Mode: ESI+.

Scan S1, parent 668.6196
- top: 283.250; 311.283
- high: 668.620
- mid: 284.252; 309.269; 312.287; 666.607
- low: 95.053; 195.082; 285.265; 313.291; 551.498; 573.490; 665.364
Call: Tentative composition C41H82NO5+. The call may need more than this one scan. Retention time: 8.1 min.

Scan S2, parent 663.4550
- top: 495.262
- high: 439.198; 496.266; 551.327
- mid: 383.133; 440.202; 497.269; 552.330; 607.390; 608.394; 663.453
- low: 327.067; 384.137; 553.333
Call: Composition C42H64O4P+; not identified further. This scan alone may not settle the call. Retention time: 8.4 min.

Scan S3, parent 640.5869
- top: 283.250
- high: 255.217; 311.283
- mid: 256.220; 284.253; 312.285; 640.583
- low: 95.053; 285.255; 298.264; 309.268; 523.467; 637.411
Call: Tentative composition C39H78NO5+. Retention time: 7.6 min.

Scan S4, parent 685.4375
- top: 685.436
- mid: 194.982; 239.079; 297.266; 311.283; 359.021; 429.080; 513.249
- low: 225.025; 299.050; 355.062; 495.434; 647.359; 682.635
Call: Tentative composition C42H63NaO4P+. This ion alone may not settle the call. Retention time: 7.7 min.

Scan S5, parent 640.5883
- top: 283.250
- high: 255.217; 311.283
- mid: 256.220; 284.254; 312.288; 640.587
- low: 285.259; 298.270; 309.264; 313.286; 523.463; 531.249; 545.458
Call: Tentative composition C39H78NO5+. Retention time: 8.0 min.

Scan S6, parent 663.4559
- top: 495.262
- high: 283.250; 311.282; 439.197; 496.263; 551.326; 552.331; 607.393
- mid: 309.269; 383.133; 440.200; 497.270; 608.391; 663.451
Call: Composition C42H64O4P+; not identified further. Some main peaks are unassigned, so the spectrum may be mixed. Retention time: 7.9 min.

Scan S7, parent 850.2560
- top: 355.060
- high: 299.049; 356.062; 359.019; 371.092 [C23H15O5+]
- mid: 223.046 [C7H11O8+]; 225.026; 284.997 [C6H7NO12+•]; 300.050; 357.060 [C18H13O8+]; 360.020; 372.093; 373.085; 429.083 [C21H17O10+]
Call: Tentative composition C42H44NO18+. This ion alone may not settle the call. Retention time: 7.6 min.

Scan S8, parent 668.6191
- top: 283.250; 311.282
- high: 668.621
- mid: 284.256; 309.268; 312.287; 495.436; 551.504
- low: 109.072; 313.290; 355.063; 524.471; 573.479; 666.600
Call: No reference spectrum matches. Tentative formulas, best first: C41H82NO5+ (45% of fragment height). The first would be C41H78O5 as [M+NH4]+. Retention time: 7.5 min.

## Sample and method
Source: Staphylococcus sp.
Acquired on: impact HD
Preparation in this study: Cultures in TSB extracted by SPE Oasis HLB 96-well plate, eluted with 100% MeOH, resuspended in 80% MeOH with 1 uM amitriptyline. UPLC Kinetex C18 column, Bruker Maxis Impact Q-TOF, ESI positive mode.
Sample: extract: SPE HLB, 100% MeOH elution; medium: TSB; material: culture extract of skin isolate; setting: human skin isolate
Dataset: Human Skin Microbiome Isolates
